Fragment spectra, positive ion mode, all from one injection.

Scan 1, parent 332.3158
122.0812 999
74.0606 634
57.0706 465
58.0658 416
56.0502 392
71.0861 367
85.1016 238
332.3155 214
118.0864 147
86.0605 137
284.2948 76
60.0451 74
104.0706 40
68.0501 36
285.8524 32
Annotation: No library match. Formula: undetermined. Low-mass fragments fit 122.0812 C4H12NO3+, 118.0864 C5H12NO2+, 86.0605 C4H8NO+, 85.1016 C6H13+, 74.0606 C3H8NO+, 71.0861 C5H11+. Elutes at 5.3 min.

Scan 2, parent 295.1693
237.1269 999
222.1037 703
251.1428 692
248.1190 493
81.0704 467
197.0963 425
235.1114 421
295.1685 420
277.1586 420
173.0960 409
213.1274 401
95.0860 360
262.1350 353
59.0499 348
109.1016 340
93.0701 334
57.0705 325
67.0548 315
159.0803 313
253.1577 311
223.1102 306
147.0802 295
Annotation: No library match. Formula: undetermined. Low-mass fragments fit 173.0960 C12H13O+, 159.0803 C11H11O+, 109.1016 C8H13+, 95.0860 C7H11+, 93.0701 C7H9+, 81.0704 C6H9+, 67.0548 C5H7+. Elutes at 5.3 min.

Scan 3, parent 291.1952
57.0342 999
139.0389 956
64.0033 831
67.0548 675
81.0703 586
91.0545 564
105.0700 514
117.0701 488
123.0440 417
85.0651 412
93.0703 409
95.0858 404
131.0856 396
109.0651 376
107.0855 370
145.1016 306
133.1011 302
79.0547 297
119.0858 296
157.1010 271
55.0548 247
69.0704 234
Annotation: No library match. Formula: undetermined. Low-mass fragments fit 139.0389 C7H7O3+, 123.0440 C7H7O2+, 117.0701 C9H9+, 105.0700 C8H9+, 91.0545 C7H7+, 85.0651 C5H9O+, 81.0703 C6H9+, 67.0548 C5H7+. Commonly read as 91.0545 (benzyl or tropylium), though other structures fit. Elutes at 5.3 min.

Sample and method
Source: Euphorbiaceae
MS platform: Q-Exactive Plus
Preparation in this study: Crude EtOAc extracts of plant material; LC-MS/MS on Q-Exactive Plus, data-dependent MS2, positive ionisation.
Material: plant crude extract
Extract: ethyl acetate
Setting: New Caledonia
Method: Q-Exactive Plus, ddMS2, positive mode
Dataset: New Caledonian Euphorbiaceae part2
